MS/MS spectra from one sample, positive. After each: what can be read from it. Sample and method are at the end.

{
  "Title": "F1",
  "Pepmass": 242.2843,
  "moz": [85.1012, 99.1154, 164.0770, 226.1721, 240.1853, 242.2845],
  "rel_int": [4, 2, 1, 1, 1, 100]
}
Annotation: The ion is C16H36N+. Observed at 421 s.

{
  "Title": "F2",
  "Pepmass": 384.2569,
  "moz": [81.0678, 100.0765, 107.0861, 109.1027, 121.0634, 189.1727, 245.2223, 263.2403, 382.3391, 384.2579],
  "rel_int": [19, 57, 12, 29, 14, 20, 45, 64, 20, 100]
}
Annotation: No formula scored well. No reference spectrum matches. Observed at 427 s.

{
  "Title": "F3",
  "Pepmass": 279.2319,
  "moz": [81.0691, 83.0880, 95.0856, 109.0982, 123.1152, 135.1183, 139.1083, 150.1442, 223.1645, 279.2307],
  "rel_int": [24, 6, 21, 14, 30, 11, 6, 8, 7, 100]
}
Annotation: C18H31O2+; most likely C18H30O2 as [M+H]+. No structure assigned. Observed at 421 s.

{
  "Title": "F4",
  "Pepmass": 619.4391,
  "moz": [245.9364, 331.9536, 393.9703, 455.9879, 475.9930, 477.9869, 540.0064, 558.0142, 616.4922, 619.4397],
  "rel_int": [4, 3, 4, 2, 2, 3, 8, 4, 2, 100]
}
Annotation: Ion formula probably C31H64NaO10+. Another ion of the same compound would help confirm this. Observed at 419 s.

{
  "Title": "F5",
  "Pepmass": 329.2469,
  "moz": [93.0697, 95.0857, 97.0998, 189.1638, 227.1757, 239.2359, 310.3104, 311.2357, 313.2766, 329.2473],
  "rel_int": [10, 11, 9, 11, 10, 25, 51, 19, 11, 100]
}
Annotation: Ion formula probably C22H33O2+. Observed at 433 s.

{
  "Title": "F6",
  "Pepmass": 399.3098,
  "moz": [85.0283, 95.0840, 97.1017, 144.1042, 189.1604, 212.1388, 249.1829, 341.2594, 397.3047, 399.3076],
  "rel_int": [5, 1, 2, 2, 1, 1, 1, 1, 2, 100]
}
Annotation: Ion formula probably C21H44NaO5+. Another ion of the same compound would help confirm this. Observed at 422 s.

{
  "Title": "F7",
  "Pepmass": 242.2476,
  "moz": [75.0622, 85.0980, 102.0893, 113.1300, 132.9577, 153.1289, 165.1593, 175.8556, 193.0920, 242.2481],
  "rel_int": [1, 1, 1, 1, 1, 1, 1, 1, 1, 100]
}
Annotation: Ion formula probably C15H32NO+. This scan alone may not settle the call. Observed at 423 s.

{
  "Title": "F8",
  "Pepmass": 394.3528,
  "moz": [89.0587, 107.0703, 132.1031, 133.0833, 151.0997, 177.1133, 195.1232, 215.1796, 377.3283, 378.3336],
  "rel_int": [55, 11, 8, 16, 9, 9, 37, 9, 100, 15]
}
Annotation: The ion is C21H48NO5+. This scan alone may not settle the call. Observed at 425 s.

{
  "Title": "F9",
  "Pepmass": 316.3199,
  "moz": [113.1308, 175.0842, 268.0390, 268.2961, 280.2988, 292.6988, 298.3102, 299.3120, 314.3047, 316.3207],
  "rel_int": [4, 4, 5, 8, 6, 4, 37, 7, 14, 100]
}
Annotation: Ion formula probably C19H42NO2+. This scan alone may not settle the call. Observed at 426 s.

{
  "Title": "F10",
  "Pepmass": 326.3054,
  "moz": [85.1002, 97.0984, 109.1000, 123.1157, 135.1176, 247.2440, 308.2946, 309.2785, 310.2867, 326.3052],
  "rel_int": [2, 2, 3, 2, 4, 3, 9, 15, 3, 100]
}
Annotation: A weak lead: NAE 18:1, C20H39NO2, [M+H]+. This scan alone may not settle the call. Estimated probability 0.54. Observed at 419 s.
Assigned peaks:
- m/z 326.3052 precursor
- m/z 309.2785 C20H37O2+ loss of NH3
- m/z 308.2946 C20H38NO+ loss of H2O
- m/z 123.1157 C9H15+
- m/z 109.1000 C8H13+
- m/z 85.1002 C6H13+

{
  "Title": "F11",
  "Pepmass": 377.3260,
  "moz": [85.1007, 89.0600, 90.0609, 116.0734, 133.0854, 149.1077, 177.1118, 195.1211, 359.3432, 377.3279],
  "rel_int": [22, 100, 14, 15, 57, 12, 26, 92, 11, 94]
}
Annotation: Fragments with one fitting formula: 133.0854 C6H13O3+, 85.1007 C6H13+. No formula scored well. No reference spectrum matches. Observed at 425 s.

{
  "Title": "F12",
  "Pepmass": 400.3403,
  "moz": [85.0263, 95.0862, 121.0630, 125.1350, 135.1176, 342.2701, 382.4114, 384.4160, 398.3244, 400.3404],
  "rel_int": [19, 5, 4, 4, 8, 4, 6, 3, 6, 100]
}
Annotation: Ion formula probably C23H46NO4+. This scan alone may not settle the call. Observed at 436 s.

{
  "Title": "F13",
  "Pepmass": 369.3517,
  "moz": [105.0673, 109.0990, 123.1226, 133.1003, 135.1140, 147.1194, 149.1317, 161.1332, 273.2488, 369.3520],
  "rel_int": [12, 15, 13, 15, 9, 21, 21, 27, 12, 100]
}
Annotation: Ion formula probably C27H45+. Observed at 421 s.

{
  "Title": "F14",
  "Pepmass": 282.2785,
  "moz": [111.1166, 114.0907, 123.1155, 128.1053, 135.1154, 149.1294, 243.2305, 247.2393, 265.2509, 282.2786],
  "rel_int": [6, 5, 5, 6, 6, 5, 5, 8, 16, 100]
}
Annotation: C18H36NO+; most likely C18H35NO as [M+H]+. No structure assigned. Class: Fatty Acyls. This scan alone may not settle the call. Estimated probability 0.81. Observed at 437 s.
Assigned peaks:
- m/z 282.2786 precursor
- m/z 265.2509 C18H33O+ loss of NH3
- m/z 135.1154 C10H15+
- m/z 123.1155 C9H15+
- m/z 114.0907 C6H12NO+
- m/z 111.1166 C8H15+

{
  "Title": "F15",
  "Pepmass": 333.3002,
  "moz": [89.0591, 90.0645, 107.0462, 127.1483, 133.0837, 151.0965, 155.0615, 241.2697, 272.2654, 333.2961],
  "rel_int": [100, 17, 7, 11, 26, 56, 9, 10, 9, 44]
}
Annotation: Tentatively 2-[2-(2-tridecoxyethoxy)ethoxy]ethanol, CCCCCCCCCCCCCOCCOCCOCCO or a related isomer (C19H40O4, [M+H]+). Class: Organooxygen compounds. This scan alone may not settle the call. Estimated probability 0.54. Observed at 425 s.
Structure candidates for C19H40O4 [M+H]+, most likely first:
- 2-[2-(2-tridecoxyethoxy)ethoxy]ethanol, CCCCCCCCCCCCCOCCOCCOCCO, p=54%
- none of these, p=46%
Assigned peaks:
- m/z 333.2961 precursor
- m/z 151.0965 C6H15O4+
- m/z 127.1483 C9H19+

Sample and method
Organism: Homo sapiens
Mass spectrometer: maXis impact HD
Study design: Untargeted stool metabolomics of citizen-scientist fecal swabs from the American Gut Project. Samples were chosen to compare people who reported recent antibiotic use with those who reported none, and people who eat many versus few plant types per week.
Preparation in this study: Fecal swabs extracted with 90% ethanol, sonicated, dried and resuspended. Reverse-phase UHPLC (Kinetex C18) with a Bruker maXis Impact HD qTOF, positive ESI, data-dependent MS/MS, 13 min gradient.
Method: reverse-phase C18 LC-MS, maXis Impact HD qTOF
Material: stool (fecal swab)
Extract: 90% ethanol-water
Data set: American Gut Phase 1 - Metabolomics
